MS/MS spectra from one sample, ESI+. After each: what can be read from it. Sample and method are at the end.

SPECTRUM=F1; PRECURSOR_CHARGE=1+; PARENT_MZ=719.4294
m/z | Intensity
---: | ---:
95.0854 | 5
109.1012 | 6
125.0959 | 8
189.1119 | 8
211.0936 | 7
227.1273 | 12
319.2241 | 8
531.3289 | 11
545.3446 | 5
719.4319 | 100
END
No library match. Formula: undetermined. Small ions: 109.1012 C8H13+, 95.0854 C7H11+. RT = 7.9 min

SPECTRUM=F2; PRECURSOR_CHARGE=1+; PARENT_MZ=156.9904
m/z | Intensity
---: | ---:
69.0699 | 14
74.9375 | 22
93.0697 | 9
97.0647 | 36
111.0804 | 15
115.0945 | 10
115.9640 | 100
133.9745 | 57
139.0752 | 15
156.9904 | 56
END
Reads as inorganic or metal-containing ion. This scan alone may not settle the call. Confidence 0.78. RT = 7.9 min

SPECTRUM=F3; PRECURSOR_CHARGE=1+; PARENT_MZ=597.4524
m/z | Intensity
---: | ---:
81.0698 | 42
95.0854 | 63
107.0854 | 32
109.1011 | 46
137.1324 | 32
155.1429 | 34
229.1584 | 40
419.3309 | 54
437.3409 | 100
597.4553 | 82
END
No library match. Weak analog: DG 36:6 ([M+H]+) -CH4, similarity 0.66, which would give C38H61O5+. Tentative formulas, best first: C38H61O5+ (100% of fragment height). Small ions: 155.1429 C10H19O+, 137.1324 C10H17+, 109.1011 C8H13+, 107.0854 C8H11+, 95.0854 C7H11+, 81.0698 C6H9+. RT = 7.9 min

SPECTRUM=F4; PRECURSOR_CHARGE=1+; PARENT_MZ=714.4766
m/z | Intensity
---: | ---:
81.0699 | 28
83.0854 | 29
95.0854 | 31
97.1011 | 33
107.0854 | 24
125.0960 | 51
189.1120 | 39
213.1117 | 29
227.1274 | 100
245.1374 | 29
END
Best ion formula, uncertain: C38H68NO11+. Confidence 0.55. RT = 7.9 min.
Peaks: 245.1374 = C12H21O5+; 227.1274 = C12H19O4+; 213.1117 = C11H17O4+; 189.1120 = C9H17O4+; 107.0854 = C8H11+; 97.1011 = C7H13+; 95.0854 = C7H11+; 83.0854 = C6H11+; 81.0699 = C6H9+

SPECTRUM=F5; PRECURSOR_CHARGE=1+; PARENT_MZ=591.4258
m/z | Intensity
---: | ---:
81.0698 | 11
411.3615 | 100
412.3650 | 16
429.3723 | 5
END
[M+H]+ of C35H58O7; a weak lead is CCC(CCC(C)C1CCC2C3C(=O)C=C4CC(OC5OC(CO)C(O)C(O)C5O)CCC4(C)C3CCC12C)C(C)C or something close to it. Likely class: Steroids and steroid derivatives. Confidence 0.67. RT = 7.9 min.
Ranked candidates for C35H58O7 [M+H]+: CCC(CCC(C)C1CCC2C3C(=O)C=C4CC(OC5OC(CO)C(O)C(O)C5O)CCC4(C)C3CCC12C)C(C)C 0.67; not listed 0.33
Peaks: 429.3723 = C29H49O2+ (loss of C6H10O5); 411.3615 = C29H47O+ (loss of C6H12O6); 81.0698 = C6H9+

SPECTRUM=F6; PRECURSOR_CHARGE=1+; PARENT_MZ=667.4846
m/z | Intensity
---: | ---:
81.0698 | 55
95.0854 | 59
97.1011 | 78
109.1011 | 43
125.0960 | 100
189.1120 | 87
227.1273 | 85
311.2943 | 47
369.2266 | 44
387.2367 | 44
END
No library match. Formula: undetermined. Small ions: 109.1011 C8H13+, 97.1011 C7H13+, 95.0854 C7H11+, 81.0698 C6H9+. RT = 7.9 min

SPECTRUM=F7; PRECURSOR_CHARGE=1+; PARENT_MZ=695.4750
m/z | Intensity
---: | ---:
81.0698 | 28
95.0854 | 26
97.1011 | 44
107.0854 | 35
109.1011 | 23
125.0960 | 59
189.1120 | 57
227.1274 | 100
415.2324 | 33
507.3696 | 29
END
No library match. Formula: undetermined. Small ions: 109.1011 C8H13+, 107.0854 C8H11+, 97.1011 C7H13+, 95.0854 C7H11+, 81.0698 C6H9+. RT = 7.9 min

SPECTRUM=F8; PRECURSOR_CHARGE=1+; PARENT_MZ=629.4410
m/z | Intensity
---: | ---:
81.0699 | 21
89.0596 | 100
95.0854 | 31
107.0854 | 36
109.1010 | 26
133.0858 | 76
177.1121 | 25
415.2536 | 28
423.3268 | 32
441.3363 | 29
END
Best ion formula, uncertain: C38H61O7+. This ion alone may not settle the call. Confidence 0.59. RT = 7.9 min.
Peaks: 441.3363 = C29H45O3+ (loss of C9H16O4); 423.3268 = C29H43O2+; 109.1010 = C8H13+; 107.0854 = C8H11+; 95.0854 = C7H11+; 81.0699 = C6H9+

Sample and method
Source given for the study: built environment
Mass spectrometer: Q Exactive
Extract: 50% ethanol
Method: C18 positive ESI Q Exactive Plus
Project: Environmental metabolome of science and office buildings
